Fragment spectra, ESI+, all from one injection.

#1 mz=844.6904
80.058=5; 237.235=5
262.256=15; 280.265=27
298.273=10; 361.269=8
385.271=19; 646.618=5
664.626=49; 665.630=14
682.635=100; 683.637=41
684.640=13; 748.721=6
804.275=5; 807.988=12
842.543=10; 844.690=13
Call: Losses from the precursor: C6H10O5 to 682.635, C6H12O6 to 664.626. Likely formula C48H93NO10 ([M+H]+, ion C48H94NO10+). This scan alone may not settle the call. Estimated probability 0.81. RT 652 s.

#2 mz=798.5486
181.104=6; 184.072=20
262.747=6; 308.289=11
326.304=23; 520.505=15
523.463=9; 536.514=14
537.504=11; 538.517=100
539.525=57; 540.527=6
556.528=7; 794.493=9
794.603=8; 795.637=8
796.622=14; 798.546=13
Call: A weak lead: PI-Cer 34:0;O3, C40H80NO12P, [M+H]+. Estimated probability 0.62. RT 669 s.

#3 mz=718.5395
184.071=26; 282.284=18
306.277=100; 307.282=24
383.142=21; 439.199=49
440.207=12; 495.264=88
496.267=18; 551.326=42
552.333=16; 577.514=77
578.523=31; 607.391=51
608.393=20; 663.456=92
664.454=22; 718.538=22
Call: Ion formula C39H77NO8P+; adduct and structure open. This scan alone may not settle the call. Some main peaks are unassigned, so the spectrum may be mixed. RT 710 s.

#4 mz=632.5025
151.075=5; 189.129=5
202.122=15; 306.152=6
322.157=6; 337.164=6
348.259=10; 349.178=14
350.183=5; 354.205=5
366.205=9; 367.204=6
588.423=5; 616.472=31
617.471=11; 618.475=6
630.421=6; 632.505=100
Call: Candidate ion formulas, none certain: C35H71NO6P+ 0.22. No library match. RT 708 s.

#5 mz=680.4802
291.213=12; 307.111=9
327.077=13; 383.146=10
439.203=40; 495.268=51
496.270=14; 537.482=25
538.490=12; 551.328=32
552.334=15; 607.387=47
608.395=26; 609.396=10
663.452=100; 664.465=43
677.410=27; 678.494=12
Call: Losses from the precursor: NH3 to 663.452. Tentatively Tris(2,4-di-tert-butylphenyl)phosphate, CC(C)(C)c1ccc(OP(=O)(Oc2ccc(C(C)(C)C)cc2C(C)(C)C)Oc2ccc(C(C)(C)C)cc2C(C)(C)C)c(C(C)(C)C)c1 or a related isomer (C42H63O4P, [M+NH4]+). Estimated probability 0.57. RT 697 s.
Chance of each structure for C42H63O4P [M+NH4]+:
  Tris(2,4-di-tert-butylphenyl)phosphate, CC(C)(C)c1ccc(OP(=O)(Oc2ccc(C(C)(C)C)cc2C(C)(C)C)Oc2ccc(C(C)(C)C)cc2C(C)(C)C)c(C(C)(C)C)c1: 43%
  something else: 57%

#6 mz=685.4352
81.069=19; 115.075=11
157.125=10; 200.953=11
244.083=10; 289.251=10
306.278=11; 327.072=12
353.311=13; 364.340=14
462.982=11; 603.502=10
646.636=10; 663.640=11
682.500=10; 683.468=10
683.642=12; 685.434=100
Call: Ion formula probably C42H63NaO4P+. This ion alone may not settle the call. RT 683 s.

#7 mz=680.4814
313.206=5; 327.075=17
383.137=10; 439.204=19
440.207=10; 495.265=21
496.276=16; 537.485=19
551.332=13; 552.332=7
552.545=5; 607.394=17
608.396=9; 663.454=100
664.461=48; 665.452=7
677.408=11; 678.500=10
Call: Losses from the precursor: NH3 to 663.454. Candidate ion formulas, none certain: C42H67NO4P+ 0.32. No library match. RT 698 s.

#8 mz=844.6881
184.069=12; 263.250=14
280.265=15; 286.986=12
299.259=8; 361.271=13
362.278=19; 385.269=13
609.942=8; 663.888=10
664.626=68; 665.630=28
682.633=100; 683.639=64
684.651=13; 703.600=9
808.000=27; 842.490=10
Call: Losses from the precursor: C6H10O5 to 682.633, C6H12O6 to 664.626. Likely formula C48H93NO10 ([M+H]+, ion C48H94NO10+). Class: Sphingolipids. Estimated probability 0.77. RT 651 s.

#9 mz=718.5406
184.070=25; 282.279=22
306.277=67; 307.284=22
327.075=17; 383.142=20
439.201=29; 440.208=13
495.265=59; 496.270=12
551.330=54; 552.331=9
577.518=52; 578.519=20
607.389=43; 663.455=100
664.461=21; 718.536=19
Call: Losses from the precursor: C2H8NO4P to 577.518. Ion formula C39H77NO8P+; adduct and structure open. This scan alone may not settle the call. Some main peaks are unassigned, so the spectrum may be mixed. RT 709 s.

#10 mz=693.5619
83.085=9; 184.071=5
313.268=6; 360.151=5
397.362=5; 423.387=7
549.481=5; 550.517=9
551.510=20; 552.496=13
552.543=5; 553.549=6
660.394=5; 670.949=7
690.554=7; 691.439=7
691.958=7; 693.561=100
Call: Losses from the precursor: C2H8NO4P to 552.543. No formula scored well. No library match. RT 655 s.

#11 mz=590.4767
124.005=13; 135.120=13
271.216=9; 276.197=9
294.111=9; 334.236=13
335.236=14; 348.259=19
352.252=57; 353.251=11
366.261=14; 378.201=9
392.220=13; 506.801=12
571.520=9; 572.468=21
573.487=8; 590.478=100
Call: Losses from the precursor: H2O to 572.468. Ion formula probably C36H64NO5+. Some main peaks are unassigned, so the spectrum may be mixed. RT 679 s.

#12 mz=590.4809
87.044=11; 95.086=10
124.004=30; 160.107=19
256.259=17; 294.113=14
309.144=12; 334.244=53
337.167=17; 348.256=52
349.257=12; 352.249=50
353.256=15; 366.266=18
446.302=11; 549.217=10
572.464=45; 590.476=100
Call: Ion formula probably C33H68NO5S+. RT 680 s.

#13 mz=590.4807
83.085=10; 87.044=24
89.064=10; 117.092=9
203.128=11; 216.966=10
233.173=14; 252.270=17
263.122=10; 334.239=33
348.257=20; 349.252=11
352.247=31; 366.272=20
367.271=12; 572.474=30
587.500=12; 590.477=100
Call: Ion formula probably C33H68NO5S+. This scan alone may not settle the call. RT 678 s.

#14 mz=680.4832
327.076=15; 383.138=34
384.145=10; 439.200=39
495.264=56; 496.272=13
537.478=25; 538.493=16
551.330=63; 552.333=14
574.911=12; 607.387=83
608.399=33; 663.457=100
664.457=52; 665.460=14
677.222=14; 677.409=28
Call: Losses from the precursor: NH3 to 663.457. Ion formula probably C42H67NO4P+. Class: Organic phosphoric acids and derivatives. This scan alone may not settle the call. Estimated probability 0.83. RT 699 s.

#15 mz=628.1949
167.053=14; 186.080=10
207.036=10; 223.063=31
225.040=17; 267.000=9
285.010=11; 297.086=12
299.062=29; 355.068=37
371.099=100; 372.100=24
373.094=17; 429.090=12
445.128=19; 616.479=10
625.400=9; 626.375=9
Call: Likely siloxane background ion. This scan alone may not settle the call. Estimated probability 0.93. RT 684 s.

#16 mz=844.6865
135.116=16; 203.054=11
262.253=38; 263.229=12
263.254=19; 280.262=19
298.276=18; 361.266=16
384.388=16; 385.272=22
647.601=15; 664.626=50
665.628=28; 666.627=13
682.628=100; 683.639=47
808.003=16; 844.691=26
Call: Losses from the precursor: C6H10O5 to 682.628, C6H12O6 to 664.626. Probably HexCer 42:1;O4, C48H93NO10, as [M+H]+. Estimated probability 0.74. RT 650 s.

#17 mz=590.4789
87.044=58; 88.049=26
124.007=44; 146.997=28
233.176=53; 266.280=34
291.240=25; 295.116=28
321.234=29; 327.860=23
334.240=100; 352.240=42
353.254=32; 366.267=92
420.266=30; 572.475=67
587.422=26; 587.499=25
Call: Ion formula probably C33H68NO5S+. This scan alone may not settle the call. RT 674 s.

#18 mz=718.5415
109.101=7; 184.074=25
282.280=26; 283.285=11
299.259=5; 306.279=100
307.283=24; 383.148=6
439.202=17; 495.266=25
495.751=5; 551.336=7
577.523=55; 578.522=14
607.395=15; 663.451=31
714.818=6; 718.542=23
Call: Losses from the precursor: C2H8NO4P to 577.523. Ion formula probably C39H77NO8P+. This scan alone may not settle the call. Estimated probability 0.77. RT 699 s.

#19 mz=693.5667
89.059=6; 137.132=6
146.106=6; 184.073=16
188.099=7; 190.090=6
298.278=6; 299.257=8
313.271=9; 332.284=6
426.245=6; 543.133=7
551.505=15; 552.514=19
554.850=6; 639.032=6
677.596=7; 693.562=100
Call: No formula scored well. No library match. RT 655 s.

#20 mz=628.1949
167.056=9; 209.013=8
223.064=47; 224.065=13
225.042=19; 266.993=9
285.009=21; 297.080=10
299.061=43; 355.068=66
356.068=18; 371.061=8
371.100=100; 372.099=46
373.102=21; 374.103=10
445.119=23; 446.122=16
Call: Likely siloxane background ion. This scan alone may not settle the call. Estimated probability 0.93. RT 683 s.

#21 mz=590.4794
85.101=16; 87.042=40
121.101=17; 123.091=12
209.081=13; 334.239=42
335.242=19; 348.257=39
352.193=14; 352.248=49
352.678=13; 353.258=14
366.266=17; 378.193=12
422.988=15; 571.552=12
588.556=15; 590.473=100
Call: No formula scored well. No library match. RT 672 s.

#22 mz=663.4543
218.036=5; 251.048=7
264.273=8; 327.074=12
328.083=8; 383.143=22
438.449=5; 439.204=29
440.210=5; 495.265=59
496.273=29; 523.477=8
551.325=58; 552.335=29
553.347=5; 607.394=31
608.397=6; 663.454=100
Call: [M+H]+ of C42H63O4P; probably Tris(2,4-di-tert-butylphenyl)phosphate, CC(C)(C)c1ccc(OP(=O)(Oc2ccc(C(C)(C)C)cc2C(C)(C)C)Oc2ccc(C(C)(C)C)cc2C(C)(C)C)c(C(C)(C)C)c1 or a near isomer. Estimated probability 0.72. RT 694 s.
Chance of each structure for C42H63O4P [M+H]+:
  Tris(2,4-di-tert-butylphenyl)phosphate, CC(C)(C)c1ccc(OP(=O)(Oc2ccc(C(C)(C)C)cc2C(C)(C)C)Oc2ccc(C(C)(C)C)cc2C(C)(C)C)c(C(C)(C)C)c1: 40%
  something else: 60%

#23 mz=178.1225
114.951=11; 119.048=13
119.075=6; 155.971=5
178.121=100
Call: Losses from the precursor: C3H9N to 119.048. Ion formula C11H16NO+; adduct and structure open. RT 676 s.

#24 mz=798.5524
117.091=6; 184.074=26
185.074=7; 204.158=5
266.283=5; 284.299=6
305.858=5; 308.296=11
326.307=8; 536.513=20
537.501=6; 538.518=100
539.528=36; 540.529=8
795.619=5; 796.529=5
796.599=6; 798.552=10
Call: A weak lead: PI-Cer 34:0;O3, C40H80NO12P, [M+H]+. This scan alone may not settle the call. Estimated probability 0.64. RT 673 s.

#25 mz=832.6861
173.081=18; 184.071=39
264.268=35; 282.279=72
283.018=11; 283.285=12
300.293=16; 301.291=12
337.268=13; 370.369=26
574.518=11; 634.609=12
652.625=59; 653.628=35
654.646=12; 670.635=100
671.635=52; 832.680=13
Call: Losses from the precursor: C6H10O5 to 670.635, C6H12O6 to 652.625. No formula scored well. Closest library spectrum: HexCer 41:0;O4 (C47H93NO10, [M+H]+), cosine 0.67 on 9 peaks; too weak to name it. RT 707 s.

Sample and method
MS platform: maXis
Run details: run type: blank
Project: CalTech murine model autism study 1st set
